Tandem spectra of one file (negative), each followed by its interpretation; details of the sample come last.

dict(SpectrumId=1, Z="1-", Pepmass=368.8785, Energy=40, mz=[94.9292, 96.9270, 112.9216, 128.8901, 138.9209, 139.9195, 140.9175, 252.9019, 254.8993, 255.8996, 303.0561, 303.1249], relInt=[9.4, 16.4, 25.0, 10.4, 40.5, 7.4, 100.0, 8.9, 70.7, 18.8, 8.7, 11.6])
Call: Likely inorganic or metal-containing ion. Estimated probability 0.80. Retention 7.7 min.

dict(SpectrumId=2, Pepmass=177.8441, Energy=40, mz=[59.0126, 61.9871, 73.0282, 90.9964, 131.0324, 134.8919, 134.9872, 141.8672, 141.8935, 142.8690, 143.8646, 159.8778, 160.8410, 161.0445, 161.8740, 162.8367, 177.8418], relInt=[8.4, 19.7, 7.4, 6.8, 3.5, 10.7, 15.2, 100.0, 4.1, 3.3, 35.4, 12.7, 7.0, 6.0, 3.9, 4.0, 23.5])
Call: Likely inorganic or metal-containing ion. Estimated probability 0.80. Retention 7.7 min.

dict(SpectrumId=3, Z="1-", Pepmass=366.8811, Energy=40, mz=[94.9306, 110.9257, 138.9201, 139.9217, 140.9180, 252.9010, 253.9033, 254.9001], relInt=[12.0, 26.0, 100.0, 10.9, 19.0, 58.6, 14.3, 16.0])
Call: Likely inorganic or metal-containing ion. Estimated probability 0.80. Retention 7.7 min.

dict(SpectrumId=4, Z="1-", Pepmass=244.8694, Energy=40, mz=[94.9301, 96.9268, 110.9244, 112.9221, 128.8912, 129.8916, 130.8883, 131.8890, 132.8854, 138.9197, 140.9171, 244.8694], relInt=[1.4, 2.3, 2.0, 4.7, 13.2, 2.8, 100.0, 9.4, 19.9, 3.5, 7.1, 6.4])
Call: Likely inorganic or metal-containing ion. Estimated probability 0.80. Retention 7.7 min.

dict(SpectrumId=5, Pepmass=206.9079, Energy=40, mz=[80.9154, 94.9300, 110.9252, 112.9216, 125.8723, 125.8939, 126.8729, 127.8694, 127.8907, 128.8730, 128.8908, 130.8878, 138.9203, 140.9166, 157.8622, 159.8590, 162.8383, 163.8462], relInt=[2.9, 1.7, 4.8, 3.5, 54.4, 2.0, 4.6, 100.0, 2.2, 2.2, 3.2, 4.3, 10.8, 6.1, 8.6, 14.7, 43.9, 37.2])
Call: Likely inorganic or metal-containing ion. Estimated probability 0.80. Retention 7.7 min.

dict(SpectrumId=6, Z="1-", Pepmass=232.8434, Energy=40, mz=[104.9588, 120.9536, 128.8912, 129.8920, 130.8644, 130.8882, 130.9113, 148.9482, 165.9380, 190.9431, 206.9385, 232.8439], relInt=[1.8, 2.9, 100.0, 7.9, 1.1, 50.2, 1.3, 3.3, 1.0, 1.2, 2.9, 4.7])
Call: Likely inorganic or metal-containing ion. Estimated probability 0.80. Retention 7.7 min.

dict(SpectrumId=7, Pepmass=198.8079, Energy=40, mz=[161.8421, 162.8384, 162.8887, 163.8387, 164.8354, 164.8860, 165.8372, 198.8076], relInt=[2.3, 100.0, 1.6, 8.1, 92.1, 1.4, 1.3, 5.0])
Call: Likely inorganic or metal-containing ion. Estimated probability 0.80. Retention 7.7 min.

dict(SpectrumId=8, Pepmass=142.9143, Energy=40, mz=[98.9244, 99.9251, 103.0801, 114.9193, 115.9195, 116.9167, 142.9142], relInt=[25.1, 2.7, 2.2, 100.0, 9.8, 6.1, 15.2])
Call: Likely inorganic or metal-containing ion. Estimated probability 0.80. Retention 7.7 min.

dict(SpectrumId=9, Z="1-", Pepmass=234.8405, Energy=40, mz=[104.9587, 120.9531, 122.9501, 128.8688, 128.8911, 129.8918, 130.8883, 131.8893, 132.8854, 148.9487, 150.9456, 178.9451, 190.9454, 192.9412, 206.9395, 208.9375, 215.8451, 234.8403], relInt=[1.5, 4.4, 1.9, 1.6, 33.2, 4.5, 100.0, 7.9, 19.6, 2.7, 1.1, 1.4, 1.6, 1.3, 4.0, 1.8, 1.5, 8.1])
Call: Likely inorganic or metal-containing ion. Estimated probability 0.80. Retention 7.7 min.

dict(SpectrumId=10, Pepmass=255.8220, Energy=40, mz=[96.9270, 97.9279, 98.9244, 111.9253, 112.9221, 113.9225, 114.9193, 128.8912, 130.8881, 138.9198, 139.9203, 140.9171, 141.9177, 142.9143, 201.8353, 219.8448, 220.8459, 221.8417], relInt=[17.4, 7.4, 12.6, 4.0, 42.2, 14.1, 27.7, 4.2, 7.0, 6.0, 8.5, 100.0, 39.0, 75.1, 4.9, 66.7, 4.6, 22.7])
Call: Likely inorganic or metal-containing ion. Estimated probability 0.80. The spectrum may be mixed. Retention 7.7 min.

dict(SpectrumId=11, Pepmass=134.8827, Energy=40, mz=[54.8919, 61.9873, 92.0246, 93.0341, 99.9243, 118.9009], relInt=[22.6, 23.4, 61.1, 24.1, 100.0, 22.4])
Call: No formula scored well. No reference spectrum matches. The spectrum may be mixed. Retention 7.7 min.

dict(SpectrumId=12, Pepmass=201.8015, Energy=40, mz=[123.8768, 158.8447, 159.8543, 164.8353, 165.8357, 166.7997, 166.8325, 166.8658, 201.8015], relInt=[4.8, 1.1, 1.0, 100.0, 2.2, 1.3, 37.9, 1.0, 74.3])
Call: Likely inorganic or metal-containing ion. Estimated probability 0.80. Retention 7.7 min.

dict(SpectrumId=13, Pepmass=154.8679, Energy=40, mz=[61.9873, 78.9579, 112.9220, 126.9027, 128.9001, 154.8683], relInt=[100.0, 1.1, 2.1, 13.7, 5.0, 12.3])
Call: Likely inorganic or metal-containing ion. Estimated probability 0.80. The spectrum may be mixed. Retention 7.7 min.

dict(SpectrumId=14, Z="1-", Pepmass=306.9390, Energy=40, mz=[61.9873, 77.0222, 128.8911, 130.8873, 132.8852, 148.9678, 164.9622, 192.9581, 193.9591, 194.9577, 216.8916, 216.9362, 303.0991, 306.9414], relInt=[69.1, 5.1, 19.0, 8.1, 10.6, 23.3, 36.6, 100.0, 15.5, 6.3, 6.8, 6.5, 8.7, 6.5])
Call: Likely inorganic or metal-containing ion. Estimated probability 0.80. Retention 7.7 min.

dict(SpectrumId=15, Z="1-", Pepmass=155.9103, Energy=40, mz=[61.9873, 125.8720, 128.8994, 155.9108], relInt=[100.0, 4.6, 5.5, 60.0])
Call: Likely inorganic or metal-containing ion. Estimated probability 0.80. Retention 7.7 min.

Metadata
Source: Homo sapiens
Instrument: Thermo Orbitrap Exploris 120
Study design: Whole blood metabolomics of patients with maple syrup urine disease (BCKDHA mutation), patients after liver transplantation, and healthy controls. The design compares disease and post-transplant groups with healthy controls in positive and negative ion modes.
Material: whole blood
Method: negative ion mode, C18
Sample: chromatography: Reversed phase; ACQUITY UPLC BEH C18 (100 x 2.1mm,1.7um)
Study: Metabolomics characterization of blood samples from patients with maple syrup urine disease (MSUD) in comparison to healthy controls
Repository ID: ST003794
